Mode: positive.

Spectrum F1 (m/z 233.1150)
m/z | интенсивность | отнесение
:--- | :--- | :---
91.055 | 60 | C7H7+
93.070 | 26 | C7H9+
95.086 | 26 | C7H11+
105.070 | 103 | C8H9+
119.085 | 66 | C9H11+
131.086 | 74 | C10H11+
145.101 | 48 | C11H13+ (CH5NaO3 lost)
150.951 | 61 | 
197.133 | 44 | 
233.115 | 999 | C12H18NaO3+ precursor
Which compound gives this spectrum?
Ion formula probably C12H18NaO3+. A better scan would help confirm this. Estimated probability 0.73. Retention 2.1 min.

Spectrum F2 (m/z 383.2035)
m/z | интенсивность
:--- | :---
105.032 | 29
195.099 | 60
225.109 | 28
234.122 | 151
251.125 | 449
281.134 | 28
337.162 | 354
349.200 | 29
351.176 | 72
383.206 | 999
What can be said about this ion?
The ion is C18H32NaO7+. A better scan would help confirm this. Retention 2.1 min.

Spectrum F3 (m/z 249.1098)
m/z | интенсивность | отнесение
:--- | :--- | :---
79.055 | 56 | C6H7+
81.034 | 96 | C5H5O+
91.055 | 48 | C7H7+
93.070 | 40 | C7H9+
99.045 | 66 | C5H7O2+
105.070 | 50 | C8H9+
107.050 | 139 | C7H7O+
121.065 | 50 | C8H9O+
231.139 | 53 | 
249.110 | 999 | C12H18NaO4+ precursor
Best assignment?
Ion formula probably C12H18NaO4+. A better scan would help confirm this. Estimated probability 0.70. Retention 2.4 min.

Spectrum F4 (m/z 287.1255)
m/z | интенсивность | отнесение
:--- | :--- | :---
69.034 | 48 | C4H5O+
113.060 | 315 | C6H9O2+
131.085 | 13 | 
137.097 | 19 | 
145.102 | 19 | 
169.103 | 12 | 
173.096 | 17 | 
201.091 | 864 | C13H13O2+ (C2H7NaO2 lost)
269.153 | 24 | 
287.125 | 999 | C15H20NaO4+ precursor
Best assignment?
Ion formula probably C15H20NaO4+. Estimated probability 0.75. Retention 2.4 min.

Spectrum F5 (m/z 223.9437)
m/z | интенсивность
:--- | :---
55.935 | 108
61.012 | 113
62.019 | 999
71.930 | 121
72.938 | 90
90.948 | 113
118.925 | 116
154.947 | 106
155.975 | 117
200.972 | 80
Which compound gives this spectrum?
Likely inorganic or metal-containing ion. Estimated probability 0.80. Retention 2.4 min.

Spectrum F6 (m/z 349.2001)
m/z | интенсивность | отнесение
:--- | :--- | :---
79.022 | 63 | 
81.070 | 62 | C6H9+
95.050 | 73 | C6H7O+
105.070 | 62 | C8H9+
109.065 | 79 | C7H9O+
233.114 | 83 | C12H18NaO3+
261.146 | 429 | C14H22NaO3+ (C4H8O2 lost)
317.172 | 339 | C17H26NaO4+ (CH4O lost)
331.187 | 99 | 
349.198 | 999 | C18H30NaO5+ precursor
Best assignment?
Likely formula C18H30O5 ([M+Na]+, ion C18H30NaO5+). A better scan would help confirm this. Estimated probability 0.85. Retention 2.6 min.

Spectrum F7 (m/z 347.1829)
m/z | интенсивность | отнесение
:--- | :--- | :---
81.070 | 43 | C6H9+
149.058 | 34 | C7H10NaO2+
176.080 | 36 | 
177.089 | 238 | C9H14NaO2+
231.099 | 401 | C12H16NaO3+
271.130 | 36 | 
315.155 | 340 | 
329.136 | 92 | 
329.172 | 39 | 
347.183 | 999 | C18H28NaO5+ precursor
Best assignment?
Likely formula C18H28O5 ([M+Na]+, ion C18H28NaO5+). Estimated probability 0.88. Retention 2.6 min.

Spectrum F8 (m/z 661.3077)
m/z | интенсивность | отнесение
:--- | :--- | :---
85.029 | 127 | C4H5O2+
95.086 | 154 | C7H11+
109.102 | 508 | C8H13+
119.086 | 193 | C9H11+
127.039 | 341 | C6H7O3+
133.101 | 147 | 
135.117 | 548 | C10H15+
175.149 | 286 | C13H19+
193.159 | 319 | C13H21O+
211.170 | 999 | C13H23O2+
Identity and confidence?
Likely formula C31H48O15 ([M+H]+, ion C31H49O15+). Estimated probability 0.80. Retention 2.6 min.

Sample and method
Organism: Jatropha mahafalensis
Mass spectrometer: Q Exactive
Preparation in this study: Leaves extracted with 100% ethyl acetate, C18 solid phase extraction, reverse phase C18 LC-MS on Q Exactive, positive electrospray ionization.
Extract: ethyl acetate (100%)
Material: leaves
Method: Q Exactive, reverse phase C18, ESI positive
Title: sdiv ecometabolomics toydataset
